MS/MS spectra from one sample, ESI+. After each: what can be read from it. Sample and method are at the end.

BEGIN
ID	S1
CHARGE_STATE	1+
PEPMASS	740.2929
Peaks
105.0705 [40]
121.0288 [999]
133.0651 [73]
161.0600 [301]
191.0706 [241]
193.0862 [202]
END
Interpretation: Candidate ion formulas, none certain: C38H46NO14+ (score 0.46, explains 100%). Retention 408 s.

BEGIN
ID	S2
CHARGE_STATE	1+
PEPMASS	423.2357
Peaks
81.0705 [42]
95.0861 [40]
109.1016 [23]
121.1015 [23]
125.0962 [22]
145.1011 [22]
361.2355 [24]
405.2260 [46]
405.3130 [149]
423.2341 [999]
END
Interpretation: Neutral losses: H2O to 405.2260. Small ions: 145.1011 C11H13+, 121.1015 C9H13+, 109.1016 C8H13+, 95.0861 C7H11+, 81.0705 C6H9+. Retention 415 s.

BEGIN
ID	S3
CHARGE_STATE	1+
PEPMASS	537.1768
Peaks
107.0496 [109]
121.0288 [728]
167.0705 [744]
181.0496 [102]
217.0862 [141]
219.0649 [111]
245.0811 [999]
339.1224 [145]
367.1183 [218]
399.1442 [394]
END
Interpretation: C29H29O10+; most likely C29H28O10 as [M+H]+. No structure assigned. (p = 0.70). Retention 424 s.
Fragment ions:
  m/z 399.1442 C22H23O7+
  m/z 367.1183 C21H19O6+
  m/z 339.1224 C20H19O5+
  m/z 245.0811 C14H13O4+
  m/z 219.0649 C12H11O4+
  m/z 217.0862 C13H13O3+
  m/z 181.0496 C9H9O4+
  m/z 167.0705 C9H11O3+
  m/z 121.0288 C7H5O2+
  m/z 107.0496 C7H7O+

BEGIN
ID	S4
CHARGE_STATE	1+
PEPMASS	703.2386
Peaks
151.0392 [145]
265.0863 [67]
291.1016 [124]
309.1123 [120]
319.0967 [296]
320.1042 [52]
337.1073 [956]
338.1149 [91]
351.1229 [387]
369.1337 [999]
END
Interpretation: Candidate ion formulas, none certain: C38H39O13+ (score 0.67, explains 100%). Top candidate: [M+H]+ of C38H38O13. Assuming C38H39O13+: main product ions: 369.1337 C21H21O6+, 351.1229 C21H19O5+, 337.1073 C20H17O5+, 319.0967 C20H15O4+, 309.1123 C19H17O4+, 291.1016 C19H15O3+, 265.0863 C17H13O3+, 151.0392 C8H7O3+. Retention 429 s.

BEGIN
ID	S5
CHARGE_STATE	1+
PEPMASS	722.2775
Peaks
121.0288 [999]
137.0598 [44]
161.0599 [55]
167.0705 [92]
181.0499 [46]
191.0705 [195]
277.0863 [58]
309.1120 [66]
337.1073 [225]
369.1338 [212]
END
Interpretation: Tentative composition C38H44NO13+. This ion alone may not settle the call. (p = 0.63). Retention 431 s.
Fragment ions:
  m/z 369.1338 C21H21O6+
  m/z 337.1073 C20H17O5+
  m/z 309.1120 C19H17O4+
  m/z 277.0863 C18H13O3+
  m/z 191.0705 C11H11O3+
  m/z 181.0499 C9H9O4+
  m/z 167.0705 C9H11O3+
  m/z 161.0599 C10H9O2+
  m/z 137.0598 C8H9O2+
  m/z 121.0288 C7H5O2+

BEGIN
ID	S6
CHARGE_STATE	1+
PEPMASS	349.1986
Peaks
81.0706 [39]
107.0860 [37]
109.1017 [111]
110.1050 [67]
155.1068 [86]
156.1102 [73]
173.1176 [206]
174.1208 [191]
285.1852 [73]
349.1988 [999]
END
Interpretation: Tentative composition C18H30NaO5+. This ion alone may not settle the call. (p = 0.71). Retention 432 s.
Fragment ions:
  m/z 349.1988 C18H30NaO5+ (precursor)
  m/z 173.1176 C9H17O3+
  m/z 155.1068 C9H15O2+
  m/z 109.1017 C8H13+
  m/z 107.0860 C8H11+
  m/z 81.0706 C6H9+

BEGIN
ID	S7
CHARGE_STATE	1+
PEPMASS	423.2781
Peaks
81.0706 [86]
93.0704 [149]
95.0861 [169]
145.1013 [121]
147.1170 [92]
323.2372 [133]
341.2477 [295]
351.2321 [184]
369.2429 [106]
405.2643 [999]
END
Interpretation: Small ions: 147.1170 C11H15+, 145.1013 C11H13+, 95.0861 C7H11+, 93.0704 C7H9+, 81.0706 C6H9+. Retention 433 s.

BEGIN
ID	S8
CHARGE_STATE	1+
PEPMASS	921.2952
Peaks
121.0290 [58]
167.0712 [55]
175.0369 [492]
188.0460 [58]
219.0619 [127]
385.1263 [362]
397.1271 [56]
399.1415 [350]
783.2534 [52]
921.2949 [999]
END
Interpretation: Small ions: 167.0712 C9H11O3+. Retention 439 s.

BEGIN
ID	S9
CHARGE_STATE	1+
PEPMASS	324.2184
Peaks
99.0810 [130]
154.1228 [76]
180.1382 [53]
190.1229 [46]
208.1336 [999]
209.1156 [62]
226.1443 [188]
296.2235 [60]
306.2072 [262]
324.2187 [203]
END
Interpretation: C18H30NO4+; most likely C18H29NO4 as [M+H]+. No structure assigned. (p = 0.89). Retention 439 s.
Fragment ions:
  m/z 324.2187 C18H30NO4+ (precursor)
  m/z 306.2072 C18H28NO3+ loss of H2O
  m/z 296.2235 C17H30NO3+ loss of CO
  m/z 226.1443 C12H20NO3+ loss of C6H10O
  m/z 208.1336 C12H18NO2+
  m/z 190.1229 C12H16NO+
  m/z 180.1382 C11H18NO+
  m/z 154.1228 C9H16NO+
  m/z 99.0810 C6H11O+

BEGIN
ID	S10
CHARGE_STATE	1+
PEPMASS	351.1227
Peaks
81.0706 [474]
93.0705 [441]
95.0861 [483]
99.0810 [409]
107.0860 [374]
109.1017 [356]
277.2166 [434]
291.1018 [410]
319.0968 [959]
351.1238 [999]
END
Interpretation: Tentative composition C21H19O5+. (p = 0.71). Retention 446 s.
Fragment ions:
  m/z 351.1238 C21H19O5+ (precursor)
  m/z 319.0968 C20H15O4+ loss of CH4O
  m/z 291.1018 C19H15O3+ loss of C2H4O2
  m/z 107.0860 C8H11+
  m/z 99.0810 C6H11O+
  m/z 95.0861 C7H11+
  m/z 93.0705 C7H9+
  m/z 81.0706 C6H9+

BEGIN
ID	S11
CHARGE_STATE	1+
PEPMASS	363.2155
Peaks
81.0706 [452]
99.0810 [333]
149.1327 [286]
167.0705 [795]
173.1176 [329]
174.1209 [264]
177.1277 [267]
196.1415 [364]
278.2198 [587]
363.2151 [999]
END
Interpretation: Tentative composition C19H32NaO5+. This ion alone may not settle the call. (p = 0.75). Retention 450 s.
Fragment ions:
  m/z 363.2151 C19H32NaO5+ (precursor)
  m/z 177.1277 C12H17O+
  m/z 173.1176 C9H17O3+
  m/z 167.0705 C9H11O3+
  m/z 149.1327 C11H17+
  m/z 99.0810 C6H11O+
  m/z 81.0706 C6H9+

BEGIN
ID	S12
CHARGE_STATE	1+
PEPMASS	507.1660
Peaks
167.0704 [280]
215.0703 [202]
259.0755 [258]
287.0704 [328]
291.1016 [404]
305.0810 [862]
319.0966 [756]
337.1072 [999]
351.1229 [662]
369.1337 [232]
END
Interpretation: C28H27O9+; most likely C28H26O9 as [M+H]+. No structure assigned. (p = 0.87). Retention 451 s.
Possible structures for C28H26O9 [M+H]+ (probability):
  COc1cc(C2Oc3c(OC)cc(C=CC=O)cc3C2COC(=O)c2ccc(O)cc2)cc(OC)c1O (in silico), p=0.21
  none of these, p=0.79
Fragment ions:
  m/z 369.1337 C21H21O6+
  m/z 351.1229 C21H19O5+
  m/z 337.1072 C20H17O5+
  m/z 319.0966 C20H15O4+
  m/z 305.0810 C19H13O4+
  m/z 291.1016 C19H15O3+
  m/z 287.0704 C19H11O3+
  m/z 259.0755 C18H11O2+
  m/z 215.0703 C13H11O3+
  m/z 167.0704 C9H11O3+

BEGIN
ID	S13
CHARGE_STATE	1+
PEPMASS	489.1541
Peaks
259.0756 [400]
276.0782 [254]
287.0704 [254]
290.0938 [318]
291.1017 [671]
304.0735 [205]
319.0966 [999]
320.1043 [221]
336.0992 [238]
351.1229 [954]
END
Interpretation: Tentative composition C28H25O8+. This scan alone may not settle the call. (p = 0.76). Retention 453 s.
Fragment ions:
  m/z 351.1229 C21H19O5+
  m/z 336.0992 C20H16O5+•
  m/z 320.1043 C20H16O4+•
  m/z 319.0966 C20H15O4+
  m/z 304.0735 C19H12O4+•
  m/z 291.1017 C19H15O3+
  m/z 290.0938 C19H14O3+•
  m/z 287.0704 C19H11O3+
  m/z 276.0782 C18H12O3+•
  m/z 259.0756 C18H11O2+

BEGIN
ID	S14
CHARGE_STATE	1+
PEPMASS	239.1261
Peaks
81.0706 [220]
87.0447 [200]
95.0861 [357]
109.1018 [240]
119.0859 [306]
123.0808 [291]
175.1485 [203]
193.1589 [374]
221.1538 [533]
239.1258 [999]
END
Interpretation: Composition C11H20NaO4+; not identified further. Class: Fatty Acyls. This ion alone may not settle the call. (p = 0.98). Retention 456 s.
Fragment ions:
  m/z 239.1258 C11H20NaO4+ (precursor)
  m/z 123.0808 C8H11O+
  m/z 119.0859 C9H11+
  m/z 109.1018 C8H13+
  m/z 95.0861 C7H11+
  m/z 87.0447 C4H7O2+
  m/z 81.0706 C6H9+

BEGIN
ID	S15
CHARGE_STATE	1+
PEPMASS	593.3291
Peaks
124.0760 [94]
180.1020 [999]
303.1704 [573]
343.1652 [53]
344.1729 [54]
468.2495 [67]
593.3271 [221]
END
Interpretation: Small ions: 124.0760 C7H10NO+. Retention 463 s.

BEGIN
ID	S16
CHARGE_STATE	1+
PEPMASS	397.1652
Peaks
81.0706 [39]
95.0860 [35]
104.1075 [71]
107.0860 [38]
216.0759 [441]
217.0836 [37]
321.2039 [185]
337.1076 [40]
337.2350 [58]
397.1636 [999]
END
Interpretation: Small ions: 107.0860 C8H11+, 104.1075 C5H14NO+, 95.0860 C7H11+, 81.0706 C6H9+. Retention 465 s.

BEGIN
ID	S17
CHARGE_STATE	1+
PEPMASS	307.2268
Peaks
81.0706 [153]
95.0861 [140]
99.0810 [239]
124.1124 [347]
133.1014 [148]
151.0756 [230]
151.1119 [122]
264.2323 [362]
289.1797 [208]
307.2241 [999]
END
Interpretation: Small ions: 133.1014 C10H13+, 99.0810 C6H11O+, 95.0861 C7H11+, 81.0706 C6H9+. Retention 470 s.

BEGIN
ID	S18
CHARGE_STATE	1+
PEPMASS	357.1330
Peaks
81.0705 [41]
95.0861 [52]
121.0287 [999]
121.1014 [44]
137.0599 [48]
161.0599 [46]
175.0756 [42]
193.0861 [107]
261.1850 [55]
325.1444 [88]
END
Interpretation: C20H21O6+; most likely C20H20O6 as [M+H]+. No structure assigned. (p = 0.82). Retention 473 s.
Fragment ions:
  m/z 193.0861 C11H13O3+
  m/z 175.0756 C11H11O2+
  m/z 161.0599 C10H9O2+
  m/z 137.0599 C8H9O2+
  m/z 121.1014 C9H13+
  m/z 121.0287 C7H5O2+
  m/z 95.0861 C7H11+
  m/z 81.0705 C6H9+

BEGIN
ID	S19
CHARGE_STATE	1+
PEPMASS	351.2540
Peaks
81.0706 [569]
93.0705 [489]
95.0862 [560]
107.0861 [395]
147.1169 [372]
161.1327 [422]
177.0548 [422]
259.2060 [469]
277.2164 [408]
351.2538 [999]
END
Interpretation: A weak lead: MG 18:3;O, C21H36O5, [M+H-H2O]+. (p = 0.62). Retention 478 s.
Fragment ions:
  m/z 351.2538 C21H35O4+ (precursor)
  m/z 277.2164 C18H29O2+ loss of C3H6O2
  m/z 259.2060 C18H27O+ loss of C3H8O3
  m/z 177.0548 C10H9O3+
  m/z 161.1327 C12H17+
  m/z 147.1169 C11H15+
  m/z 107.0861 C8H11+
  m/z 95.0862 C7H11+
  m/z 93.0705 C7H9+
  m/z 81.0706 C6H9+

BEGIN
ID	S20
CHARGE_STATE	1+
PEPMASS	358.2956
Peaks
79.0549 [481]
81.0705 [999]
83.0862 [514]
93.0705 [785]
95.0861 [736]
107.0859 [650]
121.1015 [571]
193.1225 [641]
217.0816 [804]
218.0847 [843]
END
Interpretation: Tentative composition C20H40NO4+. (p = 0.53). Retention 489 s.
Fragment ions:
  m/z 193.1225 C12H17O2+
  m/z 121.1015 C9H13+
  m/z 107.0859 C8H11+
  m/z 95.0861 C7H11+
  m/z 93.0705 C7H9+
  m/z 83.0862 C6H11+
  m/z 81.0705 C6H9+
  m/z 79.0549 C6H7+

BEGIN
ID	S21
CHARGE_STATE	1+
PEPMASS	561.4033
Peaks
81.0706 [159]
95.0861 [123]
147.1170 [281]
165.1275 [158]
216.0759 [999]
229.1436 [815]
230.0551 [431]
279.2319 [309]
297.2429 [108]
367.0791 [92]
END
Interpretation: C30H57O9+; most likely C30H56O9 as [M+H]+. No structure assigned. This scan alone may not settle the call. (p = 0.85). Retention 494 s.
Fragment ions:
  m/z 297.2429 C18H33O3+
  m/z 279.2319 C18H31O2+
  m/z 229.1436 C12H21O4+
  m/z 165.1275 C11H17O+
  m/z 147.1170 C11H15+
  m/z 95.0861 C7H11+
  m/z 81.0706 C6H9+

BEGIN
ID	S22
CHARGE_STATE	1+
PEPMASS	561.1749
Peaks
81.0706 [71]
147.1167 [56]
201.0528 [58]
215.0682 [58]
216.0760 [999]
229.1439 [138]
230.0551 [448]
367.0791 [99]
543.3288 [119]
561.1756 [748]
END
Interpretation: Candidate ion formulas, none certain: C24H34O13P+ (score 0.09, explains 94%). Small ions: 147.1167 C11H15+, 81.0706 C6H9+. Retention 496 s.

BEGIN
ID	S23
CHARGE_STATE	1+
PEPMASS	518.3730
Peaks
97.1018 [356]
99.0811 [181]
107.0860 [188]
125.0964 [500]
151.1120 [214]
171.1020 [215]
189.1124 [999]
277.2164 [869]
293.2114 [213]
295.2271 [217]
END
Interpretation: Small ions: 171.1020 C9H15O3+, 125.0964 C8H13O+, 107.0860 C8H11+, 99.0811 C6H11O+, 97.1018 C7H13+. Retention 496 s.

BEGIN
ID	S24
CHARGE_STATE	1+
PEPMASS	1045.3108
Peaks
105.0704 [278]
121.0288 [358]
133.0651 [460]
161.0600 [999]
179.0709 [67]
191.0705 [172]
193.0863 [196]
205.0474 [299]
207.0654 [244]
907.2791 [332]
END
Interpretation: Small ions: 105.0704 C8H9+. Retention 502 s.

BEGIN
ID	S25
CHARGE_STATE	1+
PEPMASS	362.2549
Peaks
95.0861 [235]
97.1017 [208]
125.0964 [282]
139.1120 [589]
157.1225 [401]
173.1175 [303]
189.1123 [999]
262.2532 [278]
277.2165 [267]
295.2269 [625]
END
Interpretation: C18H36NO6+; most likely C18H32O6 as [M+NH4]+. No structure assigned. This scan alone may not settle the call. (p = 0.84). Retention 502 s.
Fragment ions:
  m/z 189.1123 C9H17O4+
  m/z 173.1175 C9H17O3+
  m/z 157.1225 C9H17O2+
  m/z 139.1120 C9H15O+
  m/z 125.0964 C8H13O+
  m/z 97.1017 C7H13+
  m/z 95.0861 C7H11+

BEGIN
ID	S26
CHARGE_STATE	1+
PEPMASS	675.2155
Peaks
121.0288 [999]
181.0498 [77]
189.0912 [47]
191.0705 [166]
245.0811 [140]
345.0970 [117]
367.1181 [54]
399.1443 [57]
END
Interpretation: Candidate ion formulas, none certain: C29H39O18+ (score 0.62, explains 97%). Top candidate: [M+H]+ of C29H38O18. Assuming C29H39O18+: main product ions: 399.1443 C22H23O7+, 367.1181 C21H19O6+, 345.0970 C18H17O7+, 245.0811 C14H13O4+, 191.0705 C11H11O3+, 189.0912 C12H13O2+, 181.0498 C9H9O4+, 121.0288 C7H5O2+. Retention 503 s.

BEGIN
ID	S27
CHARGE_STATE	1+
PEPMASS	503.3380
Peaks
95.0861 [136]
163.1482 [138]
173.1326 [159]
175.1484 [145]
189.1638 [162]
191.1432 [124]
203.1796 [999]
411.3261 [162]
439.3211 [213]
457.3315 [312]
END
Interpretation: Tentatively Medicagenic acid, CC1(C)CCC2(C(=O)O)CCC3(C)C(=CCC4C5(C)CC(O)C(O)C(C)(C(=O)O)C5CCC43C)C2C1 (C30H46O6, [M+H]+). (p = 0.60). Retention 504 s.
Possible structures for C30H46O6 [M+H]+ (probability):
  Medicagenic acid, CC1(C)CCC2(C(=O)O)CCC3(C)C(=CCC4C5(C)CC(O)C(O)C(C)(C(=O)O)C5CCC43C)C2C1, p=0.60
  none of these, p=0.40
Fragment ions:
  m/z 457.3315 C29H45O4+ loss of CH2O2
  m/z 439.3211 C29H43O3+ loss of CH2O2 + H2O
  m/z 411.3261 C28H43O2+ loss of C2H4O4
  m/z 203.1796 C15H23+
  m/z 191.1432 C13H19O+
  m/z 189.1638 C14H21+
  m/z 175.1484 C13H19+
  m/z 173.1326 C13H17+
  m/z 163.1482 C12H19+
  m/z 95.0861 C7H11+

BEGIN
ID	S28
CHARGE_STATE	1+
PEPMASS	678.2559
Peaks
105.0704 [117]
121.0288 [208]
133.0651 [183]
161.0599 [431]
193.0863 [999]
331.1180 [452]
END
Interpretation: Candidate ion formulas, none certain: C36H40NO12+ (score 0.46, explains 100%). Small ions: 105.0704 C8H9+. Retention 508 s.

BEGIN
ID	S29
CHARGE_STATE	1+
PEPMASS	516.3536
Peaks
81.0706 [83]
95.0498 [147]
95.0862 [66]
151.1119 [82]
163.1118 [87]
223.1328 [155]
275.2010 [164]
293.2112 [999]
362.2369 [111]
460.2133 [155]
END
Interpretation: Candidate ion formulas, none certain: C27H50NO8+ (score 0.63, explains 82%). Assuming C27H50NO8+: assigned ions: 293.2112 C18H29O3+, 275.2010 C18H27O2+, 223.1328 C13H19O3+, 163.1118 C11H15O+, 151.1119 C10H15O+, 95.0862 C7H11+, 95.0498 C6H7O+, 81.0706 C6H9+. Retention 524 s.

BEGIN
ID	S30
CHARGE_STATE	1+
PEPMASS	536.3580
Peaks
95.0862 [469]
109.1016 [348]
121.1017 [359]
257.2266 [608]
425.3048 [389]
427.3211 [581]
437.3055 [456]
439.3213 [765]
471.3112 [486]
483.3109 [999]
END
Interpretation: Tentative composition C30H50NO7+. (p = 0.53). Retention 530 s.
Fragment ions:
  m/z 483.3109 C30H43O5+ loss of 2 H2O + NH3
  m/z 471.3112 C29H43O5+ loss of CH7NO2
  m/z 439.3213 C29H43O3+ loss of CH7NO4
  m/z 437.3055 C29H41O3+ loss of CH9NO4
  m/z 427.3211 C28H43O3+
  m/z 425.3048 C28H41O3+
  m/z 257.2266 C19H29+
  m/z 121.1017 C9H13+
  m/z 109.1016 C8H13+
  m/z 95.0862 C7H11+

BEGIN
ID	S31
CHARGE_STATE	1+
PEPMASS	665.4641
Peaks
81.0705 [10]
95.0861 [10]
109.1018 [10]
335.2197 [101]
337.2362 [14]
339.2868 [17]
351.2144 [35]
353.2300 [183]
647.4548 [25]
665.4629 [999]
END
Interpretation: C36H66NaO9+; most likely C36H66O9 as [M+Na]+. No structure assigned. (p = 0.72). Retention 534 s.
Fragment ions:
  m/z 665.4629 C36H66NaO9+ (precursor)
  m/z 353.2300 C18H34NaO5+
  m/z 351.2144 C18H32NaO5+
  m/z 339.2868 C19H40NaO3+
  m/z 337.2362 C18H34NaO4+
  m/z 335.2197 C18H32NaO4+
  m/z 109.1018 C8H13+
  m/z 95.0861 C7H11+
  m/z 81.0705 C6H9+

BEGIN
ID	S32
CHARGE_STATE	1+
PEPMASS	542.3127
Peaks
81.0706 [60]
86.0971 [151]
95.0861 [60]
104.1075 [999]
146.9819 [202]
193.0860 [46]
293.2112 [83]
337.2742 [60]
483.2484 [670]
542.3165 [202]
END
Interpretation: Tentative composition C28H48NO7S+. The call may need more than this one scan. (p = 0.55). Retention 541 s.
Fragment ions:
  m/z 542.3165 C28H48NO7S+ (precursor)
  m/z 337.2742 C21H37O3+
  m/z 293.2112 C18H29O3+
  m/z 193.0860 C11H13O3+
  m/z 104.1075 C5H14NO+
  m/z 95.0861 C7H11+
  m/z 86.0971 C5H12N+
  m/z 81.0706 C6H9+

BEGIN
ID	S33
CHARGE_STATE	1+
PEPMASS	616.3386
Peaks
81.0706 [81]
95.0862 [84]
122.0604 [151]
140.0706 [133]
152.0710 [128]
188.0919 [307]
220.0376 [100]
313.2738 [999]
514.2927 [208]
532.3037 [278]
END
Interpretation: Candidate ion formulas, none certain: C36H46N3O6+ (score 0.08, explains 92%). Small ions: 152.0710 C8H10NO2+, 122.0604 C7H8NO+, 95.0862 C7H11+, 81.0706 C6H9+. Retention 542 s.

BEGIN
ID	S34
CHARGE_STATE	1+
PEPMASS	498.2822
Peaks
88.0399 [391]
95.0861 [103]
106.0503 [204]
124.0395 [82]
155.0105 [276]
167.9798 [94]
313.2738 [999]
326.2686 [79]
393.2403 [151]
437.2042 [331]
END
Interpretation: A weak lead: LPS 16:0, C22H44NO9P, [M+H]+. (p = 0.53). Retention 549 s.
Fragment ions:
  m/z 393.2403 C19H38O6P+
  m/z 326.2686 C19H36NO3+
  m/z 313.2738 C19H37O3+
  m/z 155.0105 C3H8O5P+
  m/z 124.0395 C6H6NO2+
  m/z 106.0503 C3H8NO3+
  m/z 95.0861 C7H11+
  m/z 88.0399 C3H6NO2+

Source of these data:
Source: Mus musculus
Mass spectrometer: Q Exactive
Study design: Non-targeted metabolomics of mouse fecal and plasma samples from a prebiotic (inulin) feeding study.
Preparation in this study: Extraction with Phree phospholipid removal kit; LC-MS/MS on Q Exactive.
Sample metadata: extract: Phree phospholipid removal kit; treatment: inulin prebiotic
Project: Plasma and Fecal Samples
Tags: metabolomics, plasma
